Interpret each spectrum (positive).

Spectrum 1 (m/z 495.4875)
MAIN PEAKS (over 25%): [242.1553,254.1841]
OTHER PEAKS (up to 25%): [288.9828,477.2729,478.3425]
Ion formula probably C31H63N2O2+. A better scan would help confirm this. Much of the strong signal is not assigned to this ion. Observed at 21.1 min.

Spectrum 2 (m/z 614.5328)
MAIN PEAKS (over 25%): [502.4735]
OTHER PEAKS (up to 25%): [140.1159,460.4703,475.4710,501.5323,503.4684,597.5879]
Ion formula probably C36H72NO6+. A better scan would help confirm this. Observed at 19.7 min.
Assigned peaks: m/z 502.4735 C34H62O2+•

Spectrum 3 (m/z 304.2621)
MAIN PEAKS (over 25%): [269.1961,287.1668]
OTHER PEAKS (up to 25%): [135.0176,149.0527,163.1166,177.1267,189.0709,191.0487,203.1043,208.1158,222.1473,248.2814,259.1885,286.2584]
The ion is C20H34NO+. A better scan would help confirm this. Much of the strong signal is not assigned to this ion. Observed at 20.4 min.

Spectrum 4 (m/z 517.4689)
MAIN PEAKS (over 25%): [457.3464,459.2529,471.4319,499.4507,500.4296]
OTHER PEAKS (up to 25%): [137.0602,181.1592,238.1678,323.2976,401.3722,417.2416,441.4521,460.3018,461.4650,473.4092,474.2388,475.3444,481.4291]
Ion formula probably C31H62N2NaO2+. Another ion of the same compound would help confirm this. Observed at 20.3 min.

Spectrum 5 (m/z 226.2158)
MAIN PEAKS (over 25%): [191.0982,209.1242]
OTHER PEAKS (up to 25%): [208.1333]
The ion is C14H28NO+. A better scan would help confirm this. Much of the strong signal is not assigned to this ion. Observed at 19.8 min.

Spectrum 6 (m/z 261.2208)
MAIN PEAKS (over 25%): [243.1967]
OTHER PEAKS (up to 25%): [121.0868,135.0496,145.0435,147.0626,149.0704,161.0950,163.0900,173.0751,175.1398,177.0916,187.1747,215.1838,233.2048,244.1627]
The ion is C18H29O+. A better scan would help confirm this. Much of the strong signal is not assigned to this ion. Observed at 20.4 min.

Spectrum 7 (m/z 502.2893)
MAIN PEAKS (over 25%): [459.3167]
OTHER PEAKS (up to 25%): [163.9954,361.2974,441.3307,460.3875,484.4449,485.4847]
The ion is C23H46NNaO7P+. A better scan would help confirm this. Observed at 20.0 min.

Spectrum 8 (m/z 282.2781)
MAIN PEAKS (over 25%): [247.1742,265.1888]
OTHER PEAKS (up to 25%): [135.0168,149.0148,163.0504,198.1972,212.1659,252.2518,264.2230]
The ion is C18H36NO+. A better scan would help confirm this. Observed at 19.9 min.

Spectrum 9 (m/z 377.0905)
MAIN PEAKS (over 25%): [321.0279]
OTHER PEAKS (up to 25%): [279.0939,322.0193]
Reads as calcium adduct ion (CaC17H21O7+). A better scan would help confirm this. Observed at 20.7 min.

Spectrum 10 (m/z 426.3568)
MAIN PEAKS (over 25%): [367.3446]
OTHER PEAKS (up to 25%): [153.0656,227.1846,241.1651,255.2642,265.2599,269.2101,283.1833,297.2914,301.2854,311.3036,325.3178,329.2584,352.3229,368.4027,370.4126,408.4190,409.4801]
Ion formula probably C25H48NO4+. Observed at 20.1 min.

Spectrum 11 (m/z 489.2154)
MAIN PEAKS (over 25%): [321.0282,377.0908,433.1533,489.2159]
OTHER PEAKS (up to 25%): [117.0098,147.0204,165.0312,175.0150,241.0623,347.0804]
Precursor loses C4H8 to 433.1533. Candidate ion formulas, none certain: C28H35NaO4P+, score 0.23. Observed at 20.7 min.

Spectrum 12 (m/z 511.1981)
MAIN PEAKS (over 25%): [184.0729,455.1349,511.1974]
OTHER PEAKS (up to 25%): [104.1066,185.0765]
Precursor loses C4H8 to 455.1349. Fragments with one fitting formula: 104.1066 C5H14NO+. Observed at 20.9 min.

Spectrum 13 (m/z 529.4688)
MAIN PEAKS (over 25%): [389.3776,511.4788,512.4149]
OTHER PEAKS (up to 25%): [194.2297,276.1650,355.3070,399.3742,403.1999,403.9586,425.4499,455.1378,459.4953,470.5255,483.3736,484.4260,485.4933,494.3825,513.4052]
Ion formula probably C32H62N2NaO2+. Another ion of the same compound would help confirm this. Observed at 19.7 min.

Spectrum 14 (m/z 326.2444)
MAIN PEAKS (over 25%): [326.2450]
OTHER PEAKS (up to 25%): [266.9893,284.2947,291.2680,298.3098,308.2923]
The ion is C20H33NNaO+. Another ion of the same compound would help confirm this. Observed at 20.8 min.

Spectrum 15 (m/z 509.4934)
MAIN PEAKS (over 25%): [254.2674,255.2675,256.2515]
Ion formula probably C32H63N2O2+. The selected precursor is its M+2 isotope peak. Observed at 19.7 min.

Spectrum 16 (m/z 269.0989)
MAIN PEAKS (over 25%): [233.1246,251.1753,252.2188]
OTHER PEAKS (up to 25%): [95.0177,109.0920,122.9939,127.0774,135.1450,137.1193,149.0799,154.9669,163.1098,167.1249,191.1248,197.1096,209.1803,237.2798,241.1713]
Ion formula probably C17H17OS+. A better scan would help confirm this. Observed at 19.6 min.

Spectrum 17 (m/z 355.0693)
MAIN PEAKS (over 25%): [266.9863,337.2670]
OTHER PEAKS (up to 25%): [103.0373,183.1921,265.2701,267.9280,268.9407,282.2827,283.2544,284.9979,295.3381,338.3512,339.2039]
Reads as siloxane background ion. A better scan would help confirm this. Observed at 20.5 min.

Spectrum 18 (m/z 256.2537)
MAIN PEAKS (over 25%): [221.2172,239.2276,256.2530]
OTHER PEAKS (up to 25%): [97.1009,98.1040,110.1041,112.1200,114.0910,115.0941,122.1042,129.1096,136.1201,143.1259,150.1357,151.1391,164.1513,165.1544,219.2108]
Precursor loses NH3 to 239.2276, H2O + NH3 to 221.2172. Observed at 20.2 min.

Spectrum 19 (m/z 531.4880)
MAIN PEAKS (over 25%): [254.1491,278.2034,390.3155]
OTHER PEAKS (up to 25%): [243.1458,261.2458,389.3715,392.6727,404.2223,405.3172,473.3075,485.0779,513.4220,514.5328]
Ion formula probably C34H63N2O2+. A better scan would help confirm this. Much of the strong signal is not assigned to this ion. Observed at 19.7 min.

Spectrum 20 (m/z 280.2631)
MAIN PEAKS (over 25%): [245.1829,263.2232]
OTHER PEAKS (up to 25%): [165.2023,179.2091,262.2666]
Ion formula probably C18H34NO+. Observed at 20.4 min.

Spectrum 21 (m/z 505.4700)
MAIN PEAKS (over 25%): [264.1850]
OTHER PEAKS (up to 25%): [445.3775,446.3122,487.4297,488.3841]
Ion formula probably C30H62N2NaO2+. Another ion of the same compound would help confirm this. Observed at 20.5 min.

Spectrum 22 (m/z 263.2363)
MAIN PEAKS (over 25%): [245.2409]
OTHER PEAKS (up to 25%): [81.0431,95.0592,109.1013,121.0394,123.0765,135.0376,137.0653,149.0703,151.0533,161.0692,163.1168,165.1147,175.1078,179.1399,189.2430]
Ion formula probably C18H31O+. Another ion of the same compound would help confirm this. Much of the strong signal is not assigned to this ion. Observed at 21.1 min.

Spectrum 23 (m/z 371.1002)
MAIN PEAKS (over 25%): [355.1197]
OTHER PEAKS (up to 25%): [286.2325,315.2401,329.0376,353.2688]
Reads as siloxane background ion. A better scan would help confirm this. Observed at 20.8 min.

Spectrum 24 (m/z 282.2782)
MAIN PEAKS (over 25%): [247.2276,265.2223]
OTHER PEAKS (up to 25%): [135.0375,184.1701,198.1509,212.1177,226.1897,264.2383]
Ion formula probably C18H36NO+. Observed at 21.0 min.

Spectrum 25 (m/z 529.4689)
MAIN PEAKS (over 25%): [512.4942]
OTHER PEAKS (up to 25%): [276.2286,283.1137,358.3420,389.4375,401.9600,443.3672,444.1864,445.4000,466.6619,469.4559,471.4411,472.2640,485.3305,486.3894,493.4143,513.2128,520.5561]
The ion is C32H62N2NaO2+. Another ion of the same compound would help confirm this. Much of the strong signal is not assigned to this ion. Observed at 20.8 min.

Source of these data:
Species: Homo sapiens
Acquired on: LTQ Orbitrap Velos
Preparation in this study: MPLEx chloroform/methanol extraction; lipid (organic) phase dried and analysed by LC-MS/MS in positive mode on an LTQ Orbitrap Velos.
Sample metadata: treatment: MERS-CoV expressing RFP infection; time: 3 hours; method: lipidomics, positive mode; material: Calu-3 2B4 cells
Title: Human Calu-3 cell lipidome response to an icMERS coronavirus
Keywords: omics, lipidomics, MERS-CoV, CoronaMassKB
